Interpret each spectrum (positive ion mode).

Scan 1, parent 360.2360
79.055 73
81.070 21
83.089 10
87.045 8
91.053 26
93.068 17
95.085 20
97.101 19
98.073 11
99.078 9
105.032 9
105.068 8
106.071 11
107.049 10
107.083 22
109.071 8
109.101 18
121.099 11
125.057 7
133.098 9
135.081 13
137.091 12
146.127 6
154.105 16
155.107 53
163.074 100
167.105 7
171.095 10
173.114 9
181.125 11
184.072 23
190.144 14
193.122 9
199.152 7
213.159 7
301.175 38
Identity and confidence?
Best ion formula, uncertain: C18H34NO6+. This scan alone may not settle the call. Estimated probability 0.78. Retention time: 4.7 min.
Assigned peaks: m/z 193.122 C12H17O2+; m/z 184.072 C9H12O4+•; m/z 167.105 C10H15O2+; m/z 163.074 C10H11O2+; m/z 155.107 C9H15O2+; m/z 109.101 C8H13+; m/z 107.049 C7H7O+; m/z 105.068 C8H9+; m/z 105.032 C7H5O+; m/z 97.101 C7H13+; m/z 95.085 C7H11+; m/z 91.053 C7H7+; m/z 81.070 C6H9+; m/z 79.055 C6H7+

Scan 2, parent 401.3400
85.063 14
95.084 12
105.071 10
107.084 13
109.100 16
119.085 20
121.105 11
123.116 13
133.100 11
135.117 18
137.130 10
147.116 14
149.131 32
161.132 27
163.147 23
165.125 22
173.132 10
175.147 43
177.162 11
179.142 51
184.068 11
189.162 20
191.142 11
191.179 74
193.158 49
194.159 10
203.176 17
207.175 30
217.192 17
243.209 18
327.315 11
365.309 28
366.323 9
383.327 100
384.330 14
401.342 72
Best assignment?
Tentative formulas, best first: C27H45O2+ (score 0.95, explains 65%). Assuming C27H45O2+: main product ions: 383.327 C27H43O+, 243.209 C18H27+, 193.158 C13H21O+, 191.179 C14H23+, 191.142 C13H19O+, 189.162 C14H21+, 179.142 C12H19O+, 177.162 C13H21+, 175.147 C13H19+, 165.125 C11H17O+, 163.147 C12H19+, 147.116 C11H15+, 133.100 C10H13+, 123.116 C9H15+, 119.085 C9H11+, 109.100 C8H13+, 107.084 C8H11+, 95.084 C7H11+, 85.063 C5H9O+. Neutral losses: H2O to 383.327. Retention time: 4.8 min.

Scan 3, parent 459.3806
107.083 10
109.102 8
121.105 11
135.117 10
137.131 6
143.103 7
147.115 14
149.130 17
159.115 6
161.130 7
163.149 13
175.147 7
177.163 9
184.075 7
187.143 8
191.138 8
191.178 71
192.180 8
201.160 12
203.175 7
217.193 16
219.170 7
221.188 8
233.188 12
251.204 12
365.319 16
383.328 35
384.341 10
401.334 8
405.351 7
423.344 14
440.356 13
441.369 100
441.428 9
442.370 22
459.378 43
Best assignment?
Best ion formula, uncertain: C30H51O3+. Likely class: Prenol lipids. Estimated probability 0.85. Retention time: 4.8 min.
Assigned peaks: m/z 459.378 C30H51O3+ (precursor); m/z 441.369 C30H49O2+; m/z 383.328 C27H43O+; m/z 365.319 C27H41+; m/z 233.188 C16H25O+; m/z 221.188 C15H25O+; m/z 217.193 C16H25+; m/z 191.178 C14H23+; m/z 177.163 C13H21+; m/z 175.147 C13H19+; m/z 159.115 C12H15+; m/z 137.131 C10H17+

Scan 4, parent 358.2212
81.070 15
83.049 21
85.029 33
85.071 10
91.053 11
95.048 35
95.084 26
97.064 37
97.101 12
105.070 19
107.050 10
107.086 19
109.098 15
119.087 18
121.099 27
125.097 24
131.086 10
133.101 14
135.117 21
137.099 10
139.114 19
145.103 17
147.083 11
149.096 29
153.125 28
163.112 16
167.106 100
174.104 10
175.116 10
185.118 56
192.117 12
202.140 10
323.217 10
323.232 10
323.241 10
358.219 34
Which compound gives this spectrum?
Ion formula C18H32NO6+; adduct and structure open. Retention time: 4.8 min.

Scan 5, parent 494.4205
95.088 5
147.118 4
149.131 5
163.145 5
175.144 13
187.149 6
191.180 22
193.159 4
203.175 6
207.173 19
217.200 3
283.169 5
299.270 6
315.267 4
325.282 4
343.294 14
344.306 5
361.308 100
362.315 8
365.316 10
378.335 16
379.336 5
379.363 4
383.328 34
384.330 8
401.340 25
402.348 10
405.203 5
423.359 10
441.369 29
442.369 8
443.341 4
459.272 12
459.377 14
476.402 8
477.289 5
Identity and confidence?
C30H56NO4+; most likely C30H52O4 as [M+NH4]+. No structure assigned. Estimated probability 0.85. Retention time: 4.8 min.
Assigned peaks: m/z 441.369 C30H49O2+; m/z 423.359 C30H47O+; m/z 402.348 C27H46O2+•; m/z 401.340 C27H45O2+; m/z 383.328 C27H43O+; m/z 378.335 C24H44NO2+; m/z 365.316 C27H41+; m/z 361.308 C24H41O2+; m/z 207.173 C14H23O+; m/z 149.131 C11H17+

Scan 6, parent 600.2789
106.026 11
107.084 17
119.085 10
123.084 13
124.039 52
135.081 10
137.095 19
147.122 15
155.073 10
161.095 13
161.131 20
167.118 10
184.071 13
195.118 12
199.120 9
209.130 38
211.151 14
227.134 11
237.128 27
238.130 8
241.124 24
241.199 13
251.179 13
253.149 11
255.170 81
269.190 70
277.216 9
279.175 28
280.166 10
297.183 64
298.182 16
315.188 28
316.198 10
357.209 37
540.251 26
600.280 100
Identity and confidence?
Low-mass fragments fit 147.122 C5H15N4O+, 124.039 C6H6NO2+, 119.085 C9H11+. Retention time: 4.9 min.

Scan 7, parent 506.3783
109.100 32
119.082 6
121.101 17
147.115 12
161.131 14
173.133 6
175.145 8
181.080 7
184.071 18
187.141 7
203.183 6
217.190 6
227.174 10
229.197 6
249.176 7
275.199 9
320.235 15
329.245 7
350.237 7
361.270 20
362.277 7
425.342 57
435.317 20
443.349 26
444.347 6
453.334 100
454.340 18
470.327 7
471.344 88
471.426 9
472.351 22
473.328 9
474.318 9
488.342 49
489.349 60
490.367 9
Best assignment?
Neutral losses: NH3 to 489.349. Low-mass fragments fit 109.100 C8H13+. Retention time: 4.9 min.

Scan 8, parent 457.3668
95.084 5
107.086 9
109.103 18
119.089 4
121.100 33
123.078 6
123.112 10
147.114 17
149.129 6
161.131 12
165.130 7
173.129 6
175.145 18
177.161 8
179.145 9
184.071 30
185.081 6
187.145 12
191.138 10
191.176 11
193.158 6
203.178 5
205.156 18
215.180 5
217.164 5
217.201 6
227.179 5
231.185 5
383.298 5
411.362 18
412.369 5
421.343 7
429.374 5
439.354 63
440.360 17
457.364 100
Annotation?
Neutral losses: H2O to 439.354, 2 H2O to 421.343. Retention time: 4.9 min.

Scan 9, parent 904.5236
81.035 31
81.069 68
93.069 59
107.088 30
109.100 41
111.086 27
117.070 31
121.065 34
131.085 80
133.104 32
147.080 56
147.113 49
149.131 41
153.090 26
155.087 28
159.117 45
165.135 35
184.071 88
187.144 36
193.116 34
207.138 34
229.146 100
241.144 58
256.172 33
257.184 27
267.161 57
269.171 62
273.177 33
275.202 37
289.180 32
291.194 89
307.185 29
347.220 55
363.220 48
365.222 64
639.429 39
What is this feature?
Low-mass fragments fit 149.131 C11H17+, 131.085 C10H11+, 121.065 C8H9O+, 109.100 C8H13+, 93.069 C7H9+. Retention time: 5.0 min.

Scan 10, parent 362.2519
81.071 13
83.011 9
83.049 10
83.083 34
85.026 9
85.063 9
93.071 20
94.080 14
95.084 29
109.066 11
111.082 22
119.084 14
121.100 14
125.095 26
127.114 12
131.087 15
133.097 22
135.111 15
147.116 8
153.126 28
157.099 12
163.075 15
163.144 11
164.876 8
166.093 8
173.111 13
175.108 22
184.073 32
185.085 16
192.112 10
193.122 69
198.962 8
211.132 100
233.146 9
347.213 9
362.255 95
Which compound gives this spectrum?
Low-mass fragments fit 147.116 C11H15+, 133.097 C5H13N2O2+, 125.095 C8H13O+, 83.049 C5H7O+. Retention time: 5.0 min.

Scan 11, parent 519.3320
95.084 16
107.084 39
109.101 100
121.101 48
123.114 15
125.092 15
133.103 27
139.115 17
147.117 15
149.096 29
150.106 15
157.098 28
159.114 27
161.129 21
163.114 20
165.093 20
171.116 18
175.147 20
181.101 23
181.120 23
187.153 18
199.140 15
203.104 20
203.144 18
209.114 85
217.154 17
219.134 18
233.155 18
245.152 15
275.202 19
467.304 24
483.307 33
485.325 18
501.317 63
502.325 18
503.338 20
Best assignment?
Best ion formula, uncertain: C30H47O7+. Retention time: 5.0 min.

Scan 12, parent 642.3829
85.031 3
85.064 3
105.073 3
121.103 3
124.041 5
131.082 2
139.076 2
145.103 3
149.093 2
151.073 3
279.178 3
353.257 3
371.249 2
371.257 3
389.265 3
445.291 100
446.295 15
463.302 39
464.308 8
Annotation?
C33H56NO11+; most likely C33H52O11 as [M+NH4]+. No structure assigned. Estimated probability 0.81. Retention time: 5.1 min.
Assigned peaks: m/z 463.302 C27H43O6+; m/z 445.291 C27H41O5+

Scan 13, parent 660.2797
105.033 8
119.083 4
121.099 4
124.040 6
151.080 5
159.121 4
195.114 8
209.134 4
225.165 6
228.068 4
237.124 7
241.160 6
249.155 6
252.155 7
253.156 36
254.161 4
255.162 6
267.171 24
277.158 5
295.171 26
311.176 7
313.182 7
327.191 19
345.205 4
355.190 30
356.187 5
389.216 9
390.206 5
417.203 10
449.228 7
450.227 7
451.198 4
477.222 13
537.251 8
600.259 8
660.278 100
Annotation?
C37H42NO10+; most likely C37H41NO10 as [M+H]+. No structure assigned. Retention time: 5.1 min.

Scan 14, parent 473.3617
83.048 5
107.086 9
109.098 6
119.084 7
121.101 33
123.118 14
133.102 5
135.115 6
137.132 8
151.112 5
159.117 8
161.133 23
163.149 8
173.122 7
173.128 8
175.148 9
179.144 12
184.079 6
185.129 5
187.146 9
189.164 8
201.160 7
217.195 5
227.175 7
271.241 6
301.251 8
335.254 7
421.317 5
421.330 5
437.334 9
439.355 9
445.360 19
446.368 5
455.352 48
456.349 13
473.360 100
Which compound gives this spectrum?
Ion formula C30H49O4+; adduct and structure open. Retention time: 5.2 min.

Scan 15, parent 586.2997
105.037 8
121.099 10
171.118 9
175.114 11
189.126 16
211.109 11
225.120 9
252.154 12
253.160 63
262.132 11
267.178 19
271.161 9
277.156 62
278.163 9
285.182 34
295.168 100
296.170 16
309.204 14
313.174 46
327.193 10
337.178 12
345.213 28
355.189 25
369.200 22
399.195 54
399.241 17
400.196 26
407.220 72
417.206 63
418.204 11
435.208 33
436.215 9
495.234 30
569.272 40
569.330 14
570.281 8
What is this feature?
Best ion formula, uncertain: C32H44NO9+. Estimated probability 0.81. Retention time: 5.2 min.
Assigned peaks: m/z 569.272 C32H41O9+; m/z 495.234 C29H35O7+; m/z 418.204 C19H32NO9+; m/z 407.220 C26H31O4+; m/z 355.189 C22H27O4+; m/z 337.178 C22H25O3+; m/z 327.193 C21H27O3+; m/z 309.204 C18H29O4+; m/z 295.168 C20H23O2+; m/z 285.182 C19H25O2+; m/z 277.156 C20H21O+; m/z 267.178 C12H27O6+; m/z 211.109 C15H15O+; m/z 189.126 C13H17O+

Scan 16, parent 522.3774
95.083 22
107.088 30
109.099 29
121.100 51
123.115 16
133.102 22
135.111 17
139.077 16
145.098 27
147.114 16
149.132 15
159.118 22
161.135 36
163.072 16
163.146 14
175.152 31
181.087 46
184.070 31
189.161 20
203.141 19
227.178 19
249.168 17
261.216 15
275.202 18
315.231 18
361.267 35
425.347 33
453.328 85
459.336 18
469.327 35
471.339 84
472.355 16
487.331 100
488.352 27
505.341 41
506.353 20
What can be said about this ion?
Low-mass fragments fit 149.132 C11H17+, 135.111 C5H15N2O2+. Retention time: 5.3 min.

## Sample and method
Organism or sample type: Euphorbia acanthothamnos
MS platform: maXis
Study design: Pooled ethyl acetate extracts of 43 Euphorbia species from a botanical garden greenhouse were profiled by LC-MS/MS to compare specialized metabolite diversity across species and subgeneric clades. The design is a species survey with one pooled extract per species.
Method: LC-MS/MS reverse phase C18, ESI positive, qTOF maXis II
Setting: botanical garden greenhouse
Material: whole plant, pooled specimens
Extract: ethyl acetate then acetonitrile
Title: Metabolomic profiles of 43 Euphorbia species
Repository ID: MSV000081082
